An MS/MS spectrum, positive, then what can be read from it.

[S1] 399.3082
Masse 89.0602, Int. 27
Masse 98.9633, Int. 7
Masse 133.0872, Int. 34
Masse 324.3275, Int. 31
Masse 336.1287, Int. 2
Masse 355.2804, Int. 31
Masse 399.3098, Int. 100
Low-mass fragments fit 133.0872 C6H13O3+, 89.0602 C4H9O2+. Possible markers: 133.0872 (polyethylene glycol unit), 89.0602 (polyethylene glycol unit).
